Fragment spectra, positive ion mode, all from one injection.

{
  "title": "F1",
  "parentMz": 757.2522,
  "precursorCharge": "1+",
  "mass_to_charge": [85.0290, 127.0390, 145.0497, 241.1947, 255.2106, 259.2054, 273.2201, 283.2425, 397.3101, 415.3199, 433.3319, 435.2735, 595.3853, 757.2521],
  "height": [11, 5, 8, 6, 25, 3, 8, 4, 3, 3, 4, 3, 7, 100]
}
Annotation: By mass alone: 85.0290 C4H5O2+. Ranked ion formulas (unconfirmed): C32H46NaO19+ 0.35. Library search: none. RT 5.0 min.

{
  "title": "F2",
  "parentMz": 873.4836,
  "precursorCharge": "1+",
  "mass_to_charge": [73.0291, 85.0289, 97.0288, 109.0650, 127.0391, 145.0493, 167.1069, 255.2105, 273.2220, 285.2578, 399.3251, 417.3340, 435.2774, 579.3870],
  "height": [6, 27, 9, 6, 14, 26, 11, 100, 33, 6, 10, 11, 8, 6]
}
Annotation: Tentatively CC1CCC2(OC1)OC1CC3C4CCC5CC(OC6OC(COC7OCC(O)C(O)C7O)C(OC7OC(CO)C(O)C(O)C7O)C(O)C6O)CCC5(C)C4CCC3(C)C1C2C or a related isomer (C44H72O17, [M+H]+). RT 5.2 min.
Peak assignments: m/z 73.0291 C3H5O2+ | m/z 85.0289 C4H5O2+ | m/z 97.0288 C5H5O2+ | m/z 109.0650 C7H9O+ | m/z 127.0391 C6H7O3+ | m/z 145.0493 C6H9O4+ | m/z 167.1069 C10H15O2+ | m/z 255.2105 C19H27+ | m/z 273.2220 C19H29O+ | m/z 285.2578 C21H33+ | m/z 399.3251 C27H43O2+ | m/z 579.3870 C33H55O8+

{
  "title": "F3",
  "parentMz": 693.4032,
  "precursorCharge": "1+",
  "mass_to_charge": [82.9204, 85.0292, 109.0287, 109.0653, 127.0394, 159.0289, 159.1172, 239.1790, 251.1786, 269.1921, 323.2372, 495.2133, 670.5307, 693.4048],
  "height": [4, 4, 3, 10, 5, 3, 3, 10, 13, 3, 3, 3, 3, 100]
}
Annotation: By mass alone: 159.1172 C12H15+, 127.0394 C6H7O3+, 109.0653 C7H9O+, 109.0287 C6H5O2+, 85.0292 C4H5O2+. Ranked ion formulas (unconfirmed): C34H61O14+ 0.12. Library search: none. RT 5.2 min.

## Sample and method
Source: Gaultheria procumbens
Mass spectrometer: Orbitrap Fusion
Setting: botanical garden, adult live plants
Material: leaf
Project: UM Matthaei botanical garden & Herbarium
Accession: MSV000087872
